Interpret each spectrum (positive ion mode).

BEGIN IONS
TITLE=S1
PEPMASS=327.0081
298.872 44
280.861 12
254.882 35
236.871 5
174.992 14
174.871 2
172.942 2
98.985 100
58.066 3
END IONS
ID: Best ion formula, uncertain: C9H19Cl3O4P+. Class: Organic phosphoric acids and derivatives. Confidence 0.66. Elutes at 2614 s.
Candidates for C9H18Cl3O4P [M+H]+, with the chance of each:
- Tris(1-chloro-2-propyl)phosphate, CC(CCl)OP(=O)(OC(C)CCl)OC(C)CCl, p=0.22
- none of these, p=0.78

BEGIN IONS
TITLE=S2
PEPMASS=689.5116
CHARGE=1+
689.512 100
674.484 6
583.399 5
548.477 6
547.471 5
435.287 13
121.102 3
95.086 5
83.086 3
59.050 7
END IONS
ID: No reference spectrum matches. No confident formula. Low-mass fragments fit 121.102 C9H13+, 95.086 C7H11+, 83.086 C6H11+. Elutes at 2618 s.

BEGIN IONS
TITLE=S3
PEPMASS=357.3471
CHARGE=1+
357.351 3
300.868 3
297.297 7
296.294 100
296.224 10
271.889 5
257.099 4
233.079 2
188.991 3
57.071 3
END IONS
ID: Best ion formula, uncertain: C21H45N2O2+. Elutes at 2620 s.

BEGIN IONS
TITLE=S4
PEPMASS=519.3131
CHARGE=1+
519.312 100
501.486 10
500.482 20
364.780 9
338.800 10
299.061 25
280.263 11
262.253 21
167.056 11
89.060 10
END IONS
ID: Reads as siloxane background ion. This scan alone may not settle the call. Confidence 0.93. Elutes at 2624 s.

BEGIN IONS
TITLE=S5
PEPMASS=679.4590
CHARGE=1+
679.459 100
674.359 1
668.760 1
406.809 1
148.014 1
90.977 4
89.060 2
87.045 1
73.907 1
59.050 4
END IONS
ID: Composition C33H68NaO12+; not identified further. Another ion of the same compound would help confirm this. Confidence 0.91. Elutes at 2628 s.
Annotated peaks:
- 59.050 C3H7O+
- 87.045 C4H7O2+
- 89.060 C4H9O2+
- 679.459 precursor

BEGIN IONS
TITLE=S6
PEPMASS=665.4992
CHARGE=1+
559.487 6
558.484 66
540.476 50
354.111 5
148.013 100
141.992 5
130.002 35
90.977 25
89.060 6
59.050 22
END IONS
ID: Likely formula C36H71N2O5P ([M+Na]+, ion C36H71N2NaO5P+). Another ion of the same compound would help confirm this. Confidence 0.82. Elutes at 2633 s.
Annotated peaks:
- 59.050 C3H7O+
- 148.013 C2H8NNaO3P+
- 540.476 C34H63NNaO2+

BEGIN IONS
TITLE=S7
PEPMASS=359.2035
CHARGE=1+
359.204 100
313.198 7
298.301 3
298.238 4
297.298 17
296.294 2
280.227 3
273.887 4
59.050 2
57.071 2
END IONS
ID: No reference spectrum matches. No confident formula. Losses from the precursor: CH2O2 to 313.198. Low-mass fragments fit 59.050 C3H7O+, 57.071 C4H9+. Elutes at 2635 s.

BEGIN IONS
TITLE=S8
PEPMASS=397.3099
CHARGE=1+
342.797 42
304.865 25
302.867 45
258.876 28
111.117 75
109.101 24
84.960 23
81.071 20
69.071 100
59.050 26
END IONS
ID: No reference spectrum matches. No confident formula. Low-mass fragments fit 111.117 C8H15+, 109.101 C8H13+, 81.071 C6H9+, 69.071 C5H9+. Elutes at 2644 s.

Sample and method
Organism: Bathymodiolus childressi
Mass spectrometer: Q Exactive
Preparation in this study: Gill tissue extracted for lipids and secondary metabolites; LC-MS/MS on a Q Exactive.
Material: gill tissue
Dataset: Bathymodiolus comp
Accession: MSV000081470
